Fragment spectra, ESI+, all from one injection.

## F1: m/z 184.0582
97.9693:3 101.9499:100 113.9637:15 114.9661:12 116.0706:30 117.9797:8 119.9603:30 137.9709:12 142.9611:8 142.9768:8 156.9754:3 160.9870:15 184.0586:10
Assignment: Likely inorganic or metal-containing ion. The spectrum may be mixed. Elutes at 24.4 min. Collision energy 30.

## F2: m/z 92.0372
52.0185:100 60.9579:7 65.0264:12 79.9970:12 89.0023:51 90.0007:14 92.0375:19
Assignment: Precursor loses HCN to 65.0264. Small ions: 52.0185 C3H2N+. Formula: undetermined. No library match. Elutes at 24.5 min. Collision energy 30.

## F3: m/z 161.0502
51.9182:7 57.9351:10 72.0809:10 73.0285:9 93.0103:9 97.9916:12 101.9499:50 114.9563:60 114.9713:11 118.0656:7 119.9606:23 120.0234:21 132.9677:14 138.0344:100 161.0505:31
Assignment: Formula: undetermined. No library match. Elutes at 24.4 min. Collision energy 30.

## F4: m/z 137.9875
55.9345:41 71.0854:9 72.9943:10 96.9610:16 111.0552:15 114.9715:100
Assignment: Likely inorganic or metal-containing ion. Elutes at 24.4 min. Collision energy 30.

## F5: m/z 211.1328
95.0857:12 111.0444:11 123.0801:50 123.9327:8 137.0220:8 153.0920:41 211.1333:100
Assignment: Ion C12H19O3+, likely [M+H]+ of C12H18O3; structure open. Elutes at 24.5 min. Collision energy 30.
Peak assignments: m/z 95.0857 C7H11+ | m/z 111.0444 C6H7O2+ | m/z 123.0801 C8H11O+ | m/z 153.0920 C9H13O2+ | m/z 211.1333 precursor

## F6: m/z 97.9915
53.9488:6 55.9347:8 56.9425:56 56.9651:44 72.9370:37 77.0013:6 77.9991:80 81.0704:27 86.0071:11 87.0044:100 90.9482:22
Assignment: Reads as magnesium adduct ion (MgC2H4NS+). The spectrum may be mixed. Elutes at 24.5 min. Collision energy 30.

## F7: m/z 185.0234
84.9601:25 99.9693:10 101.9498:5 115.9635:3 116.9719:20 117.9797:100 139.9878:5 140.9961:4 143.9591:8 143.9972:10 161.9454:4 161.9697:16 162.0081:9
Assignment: Likely inorganic or metal-containing ion. The spectrum may be mixed. Elutes at 24.5 min. Collision energy 30.

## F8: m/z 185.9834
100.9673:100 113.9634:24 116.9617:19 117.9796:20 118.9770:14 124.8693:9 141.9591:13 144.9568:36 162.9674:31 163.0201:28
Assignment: Likely inorganic or metal-containing ion. Elutes at 24.4 min. Collision energy 30.

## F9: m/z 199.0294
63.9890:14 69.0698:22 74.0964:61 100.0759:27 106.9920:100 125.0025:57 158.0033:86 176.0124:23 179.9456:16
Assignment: Formula: undetermined. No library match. Elutes at 24.4 min. Collision energy 30.

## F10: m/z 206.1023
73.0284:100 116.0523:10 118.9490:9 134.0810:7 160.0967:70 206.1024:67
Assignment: Ion C8H16NO5+, likely [M+H]+ of C8H15NO5; structure open. Elutes at 24.4 min. Collision energy 30.
Peak assignments: m/z 73.0284 C3H5O2+ | m/z 134.0810 C5H12NO3+ | m/z 160.0967 C7H14NO3+ | m/z 206.1024 precursor
Structure candidates for C8H15NO5 [M+H]+, most likely first: O=COCCN(CCO)CCOC=O (in silico): 0.12 | other: 0.88

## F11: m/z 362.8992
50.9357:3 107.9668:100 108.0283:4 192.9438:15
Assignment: Reads as salt cluster ion (N4O12Na5+). Elutes at 24.5 min. Collision energy 30.

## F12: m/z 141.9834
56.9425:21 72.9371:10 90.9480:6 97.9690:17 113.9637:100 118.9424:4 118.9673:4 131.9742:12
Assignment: Likely inorganic or metal-containing ion. The spectrum may be mixed. Elutes at 24.5 min. Collision energy 30.

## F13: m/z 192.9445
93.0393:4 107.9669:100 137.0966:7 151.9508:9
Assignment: Likely inorganic or metal-containing ion. A better scan would help confirm this. Elutes at 24.4 min. Collision energy 30.

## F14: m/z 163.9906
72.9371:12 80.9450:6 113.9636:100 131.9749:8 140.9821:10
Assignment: Likely inorganic or metal-containing ion. Elutes at 24.5 min. Collision energy 30.

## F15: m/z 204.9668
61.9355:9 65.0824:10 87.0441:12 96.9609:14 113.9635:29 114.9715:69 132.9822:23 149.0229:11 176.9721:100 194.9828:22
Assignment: Likely inorganic or metal-containing ion. Elutes at 24.5 min. Collision energy 30.

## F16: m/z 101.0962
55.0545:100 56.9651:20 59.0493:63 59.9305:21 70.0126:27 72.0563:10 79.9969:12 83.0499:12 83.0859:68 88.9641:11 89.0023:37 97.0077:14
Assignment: Ion C6H13O+, likely [M+H]+ of C6H12O; structure open. The spectrum may be mixed. Elutes at 24.5 min. Collision energy 30.
Peak assignments: m/z 55.0545 C4H7+ | m/z 59.0493 C3H7O+ | m/z 83.0859 C6H11+
Structure candidates for C6H12O [M+H]+, most likely first: Methyl isobutyl ketone, CC(=O)CC(C)C: 0.34 | 3-Hexen-1-ol, CCC=CCCO: 0.03 | Ethyl isopropyl ketone, CCC(=O)C(C)C: 0.03 | other: 0.60

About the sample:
Mass spectrometer: Thermo Q Exactive Orbitrap
Preparation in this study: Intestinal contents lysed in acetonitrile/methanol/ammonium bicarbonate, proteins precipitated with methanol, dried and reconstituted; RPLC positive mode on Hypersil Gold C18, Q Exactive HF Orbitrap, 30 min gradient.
Run type: pooled QC
This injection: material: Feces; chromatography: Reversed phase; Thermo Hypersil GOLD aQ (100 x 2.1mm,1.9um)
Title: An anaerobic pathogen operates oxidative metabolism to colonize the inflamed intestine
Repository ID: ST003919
